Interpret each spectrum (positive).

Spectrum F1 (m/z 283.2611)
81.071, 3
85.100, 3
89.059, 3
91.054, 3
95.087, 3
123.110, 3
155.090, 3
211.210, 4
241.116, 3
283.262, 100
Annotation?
Ion formula C18H35O2+; adduct and structure open. A better scan would help confirm this. RT = 7.5 min

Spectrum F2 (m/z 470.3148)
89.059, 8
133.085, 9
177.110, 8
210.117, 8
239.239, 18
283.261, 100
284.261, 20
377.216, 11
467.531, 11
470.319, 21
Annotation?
By mass alone: 89.059 C4H9O2+. No confident formula. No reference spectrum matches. RT = 7.4 min

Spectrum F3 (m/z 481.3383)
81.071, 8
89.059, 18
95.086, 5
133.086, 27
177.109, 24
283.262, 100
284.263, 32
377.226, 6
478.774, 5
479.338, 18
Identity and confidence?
By mass alone: 95.086 C7H11+, 89.059 C4H9O2+. No confident formula. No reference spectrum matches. RT = 7.3 min

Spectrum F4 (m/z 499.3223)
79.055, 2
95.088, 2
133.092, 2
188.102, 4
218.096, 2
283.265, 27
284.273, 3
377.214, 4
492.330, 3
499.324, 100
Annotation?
Ion formula probably C29H48NaO3S+. Another ion of the same compound would help confirm this. RT = 7.4 min

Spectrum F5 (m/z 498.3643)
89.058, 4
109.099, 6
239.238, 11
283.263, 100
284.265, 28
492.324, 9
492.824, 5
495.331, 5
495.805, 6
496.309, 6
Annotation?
Ion formula probably C24H52NO9+. The call may need more than this one scan. Much of the strong signal is not assigned to this ion. RT = 7.4 min

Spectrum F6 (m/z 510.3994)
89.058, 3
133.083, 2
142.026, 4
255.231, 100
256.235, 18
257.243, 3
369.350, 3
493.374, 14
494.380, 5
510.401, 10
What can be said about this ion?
[M+NH4]+ of C26H52O8; a weak lead is CCCCCCCCCCCCCC(=O)OCCOCCOCCOCCOCCOCCO or something close to it. Likely class: Fatty Acyls. RT = 7.0 min.
Candidates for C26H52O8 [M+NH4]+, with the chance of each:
CCCCCCCCCCCCCC(=O)OCCOCCOCCOCCOCCOCCO: 0.60
none of these: 0.40
Peaks:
255.231 = C16H31O2+
493.374 = C26H53O8+
510.401 = C26H56NO8+ precursor

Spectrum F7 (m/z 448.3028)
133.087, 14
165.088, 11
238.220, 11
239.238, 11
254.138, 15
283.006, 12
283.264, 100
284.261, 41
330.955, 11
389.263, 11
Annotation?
Ion formula probably C26H42NO5+. A better scan would help confirm this. RT = 7.4 min

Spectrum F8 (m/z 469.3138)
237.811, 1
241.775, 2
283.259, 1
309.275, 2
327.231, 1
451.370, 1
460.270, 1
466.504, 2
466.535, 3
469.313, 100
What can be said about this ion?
Ion formula probably C26H45O7+. A better scan would help confirm this. RT = 7.5 min

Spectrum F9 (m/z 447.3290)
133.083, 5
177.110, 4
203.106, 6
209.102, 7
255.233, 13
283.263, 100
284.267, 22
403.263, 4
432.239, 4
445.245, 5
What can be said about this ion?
Ion formula probably C24H47O7+. A better scan would help confirm this. RT = 7.5 min.
Candidates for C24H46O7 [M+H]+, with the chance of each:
2-[2-[2-(2-hexadecanoyloxyethoxy)ethoxy]ethoxy]acetic acid, CCCCCCCCCCCCCCCC(=O)OCCOCCOCCOCC(=O)O: 0.13
CCCCCCC(O)CCCCCCCCCCC(=O)OC(CO)C1OCC(O)C1O: 0.03
CCCCCCCCCCCCCCCC(=O)OCCOCC(O)C1OCC(O)C1O: 0.03
none of these: 0.81
Peaks:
203.106 = C13H15O2+
209.102 = C8H17O6+
283.263 = C18H35O2+

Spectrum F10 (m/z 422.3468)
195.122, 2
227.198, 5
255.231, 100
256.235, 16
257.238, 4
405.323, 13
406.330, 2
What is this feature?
Ion formula C22H48NO6+; adduct and structure open. Much of the strong signal is not assigned to this ion. RT = 7.0 min

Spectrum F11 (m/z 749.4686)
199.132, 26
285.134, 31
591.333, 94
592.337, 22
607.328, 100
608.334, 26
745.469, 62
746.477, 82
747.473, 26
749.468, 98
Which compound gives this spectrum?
Ion formula probably C36H70NaO14+. Another ion of the same compound would help confirm this. RT = 7.0 min.
Peaks:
199.132 = C11H19O3+
285.134 = C14H21O6+
591.333 = C27H52NaO12+
607.328 = C27H52NaO13+
749.468 = C36H70NaO14+ precursor

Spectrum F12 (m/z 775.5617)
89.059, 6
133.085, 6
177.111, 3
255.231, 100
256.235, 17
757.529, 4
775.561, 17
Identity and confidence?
Ion formula probably C39H81O14+. The selected precursor is its M+2 isotope peak. RT = 6.8 min

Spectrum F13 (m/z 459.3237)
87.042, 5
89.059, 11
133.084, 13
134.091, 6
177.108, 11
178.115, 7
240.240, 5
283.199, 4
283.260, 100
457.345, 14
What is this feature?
Ion formula probably C27H43N2O4+. A better scan would help confirm this. RT = 7.4 min

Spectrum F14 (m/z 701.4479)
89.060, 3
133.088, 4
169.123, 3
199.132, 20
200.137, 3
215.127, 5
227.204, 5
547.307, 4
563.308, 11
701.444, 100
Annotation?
By mass alone: 169.123 C10H17O2+, 89.060 C4H9O2+. No confident formula. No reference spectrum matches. RT = 7.0 min

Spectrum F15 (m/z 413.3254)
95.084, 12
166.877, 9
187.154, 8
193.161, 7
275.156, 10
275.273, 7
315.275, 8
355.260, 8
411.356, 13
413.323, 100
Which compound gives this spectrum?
Ion formula probably C24H45O5+. A better scan would help confirm this. RT = 7.3 min

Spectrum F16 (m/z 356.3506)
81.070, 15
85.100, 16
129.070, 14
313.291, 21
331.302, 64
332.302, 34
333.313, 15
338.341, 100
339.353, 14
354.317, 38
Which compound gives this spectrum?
Ion formula probably C22H46NO2+. Much of the strong signal is not assigned to this ion. RT = 7.1 min

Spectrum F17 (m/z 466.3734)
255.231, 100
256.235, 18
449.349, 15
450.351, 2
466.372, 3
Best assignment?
[M+NH4]+ of C24H48O7; a weak lead is CCCCCCCCCCCCCC(=O)OCCOCCOCCOCCOCCO or something close to it. Likely class: Fatty Acyls. RT = 7.0 min.
Candidates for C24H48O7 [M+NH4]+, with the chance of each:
CCCCCCCCCCCCCC(=O)OCCOCCOCCOCCOCCO: 0.67
none of these: 0.33
Peaks:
255.231 = C16H31O2+
449.349 = C24H49O7+
466.372 = C24H52NO7+ precursor

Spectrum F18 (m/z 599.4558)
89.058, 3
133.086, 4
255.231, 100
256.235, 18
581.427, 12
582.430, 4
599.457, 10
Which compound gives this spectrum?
Ion formula probably C31H65O10+. The selected precursor is its M+2 isotope peak. RT = 6.9 min

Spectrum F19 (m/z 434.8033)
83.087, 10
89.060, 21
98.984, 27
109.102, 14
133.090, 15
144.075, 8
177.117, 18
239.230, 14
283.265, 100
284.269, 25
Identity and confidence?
By mass alone: 144.075 C5H10N3O2+, 109.102 C8H13+, 89.060 C4H9O2+. No confident formula. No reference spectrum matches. RT = 7.4 min

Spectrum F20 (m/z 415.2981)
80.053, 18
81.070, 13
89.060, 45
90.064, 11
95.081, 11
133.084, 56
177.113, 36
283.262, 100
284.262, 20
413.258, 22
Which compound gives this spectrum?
By mass alone: 89.060 C4H9O2+, 81.070 C6H9+. No confident formula. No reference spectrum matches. RT = 7.4 min

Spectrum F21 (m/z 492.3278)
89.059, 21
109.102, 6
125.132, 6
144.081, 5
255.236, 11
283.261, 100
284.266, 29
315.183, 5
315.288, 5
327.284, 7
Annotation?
By mass alone: 125.132 C9H17+, 89.059 C4H9O2+. No confident formula. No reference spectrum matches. RT = 7.4 min

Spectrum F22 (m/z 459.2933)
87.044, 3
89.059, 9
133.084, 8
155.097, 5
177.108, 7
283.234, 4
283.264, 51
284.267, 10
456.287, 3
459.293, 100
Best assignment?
Ion formula probably C24H43O8+. A better scan would help confirm this. RT = 7.4 min.
Peaks:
87.044 = C4H7O2+
89.059 = C4H9O2+
283.264 = C18H35O2+
459.293 = C24H43O8+ precursor

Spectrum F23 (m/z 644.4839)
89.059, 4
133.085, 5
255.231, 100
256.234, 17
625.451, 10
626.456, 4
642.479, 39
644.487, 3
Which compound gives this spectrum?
Ion formula probably C34H71KNO7+. Another ion of the same compound would help confirm this. RT = 6.9 min.
Peaks:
255.231 = C16H31O2+
644.487 = C34H71KNO7+ precursor

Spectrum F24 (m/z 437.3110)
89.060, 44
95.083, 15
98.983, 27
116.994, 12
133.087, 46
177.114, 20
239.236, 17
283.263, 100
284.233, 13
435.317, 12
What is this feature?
Ion formula probably C22H45O8+. RT = 7.4 min.
Candidates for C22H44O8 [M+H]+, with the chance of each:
CCCCCCCCCC(=O)OCCOCCOCCOCCOCCOCCO: 0.04
CCCCCCCCOCCOCCOCCOCCOCCOCCC(=O)OC: 0.03
CCCCCCCCOCCOCCOCCOCCOCCOCCOC(C)=O: 0.03
none of these: 0.90
Peaks:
89.060 = C4H9O2+
239.236 = C16H31O+
283.263 = C18H35O2+

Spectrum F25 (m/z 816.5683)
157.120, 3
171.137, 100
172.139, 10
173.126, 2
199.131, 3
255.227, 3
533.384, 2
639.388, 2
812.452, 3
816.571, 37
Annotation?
[M+NH4]+ of C40H78O15; a weak lead is CCCCCCCC(=O)OCCOCCOCCOCCOCCOCCOCCOCCOCCOCCOCCOCCOC(=O)CCCCCCC or something close to it. A better scan would help confirm this. RT = 7.0 min.
Candidates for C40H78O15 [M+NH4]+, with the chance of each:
CCCCCCCC(=O)OCCOCCOCCOCCOCCOCCOCCOCCOCCOCCOCCOCCOC(=O)CCCCCCC: 0.39
CCCCCCCCCC(=O)OCCOCCOCCOCCOCCOCCOCCOCCOCCOCCOCCOCCOC(=O)CCCCC: 0.10
CCCCC(CC)C(=O)OCCOCCOCCOCCOCCOCCOCCOCCOCCOCCOCCOCCOC(=O)C(CC)CCCC: 0.10
CCCCCCCC(=O)OCCOCCOCCOCCOCCOCCOCCOCCOCCOCCOCCOCCOC(=O)C(CC)CCCC: 0.08
none of these: 0.33
Peaks:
171.137 = C10H19O2+
816.571 = C40H82NO15+ precursor

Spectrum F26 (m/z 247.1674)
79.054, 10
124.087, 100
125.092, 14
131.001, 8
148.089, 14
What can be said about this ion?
Ion formula probably C12H19N6+. A better scan would help confirm this. RT = 7.2 min.
Peaks:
79.054 = C6H7+
124.087 = C6H10N3+

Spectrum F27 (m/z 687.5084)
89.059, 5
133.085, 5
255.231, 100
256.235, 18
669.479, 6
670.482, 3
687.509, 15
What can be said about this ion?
Ion formula probably C35H73O12+. Likely class: Organooxygen compounds. The selected precursor is its M+2 isotope peak. RT = 6.8 min

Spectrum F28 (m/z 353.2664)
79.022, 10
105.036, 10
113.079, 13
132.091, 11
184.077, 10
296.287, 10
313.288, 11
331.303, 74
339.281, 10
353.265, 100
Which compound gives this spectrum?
Ion formula C19H38NaO4+; adduct and structure open. Another ion of the same compound would help confirm this. Much of the strong signal is not assigned to this ion. RT = 7.2 min

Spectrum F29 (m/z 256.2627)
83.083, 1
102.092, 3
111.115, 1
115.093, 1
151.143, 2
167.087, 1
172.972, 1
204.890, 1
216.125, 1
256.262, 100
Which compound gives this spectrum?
Ion formula probably C16H34NO+. RT = 7.0 min

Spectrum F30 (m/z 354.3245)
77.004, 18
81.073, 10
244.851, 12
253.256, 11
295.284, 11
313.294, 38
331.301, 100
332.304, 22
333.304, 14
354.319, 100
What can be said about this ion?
No confident formula. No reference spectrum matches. RT = 7.2 min

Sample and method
Source: Homo sapiens
Acquired on: maXis
Study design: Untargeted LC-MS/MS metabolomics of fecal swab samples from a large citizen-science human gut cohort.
Clinical group: healthy
Extract: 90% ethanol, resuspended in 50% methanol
Material: feces
Study: AmericanGut3K dataset
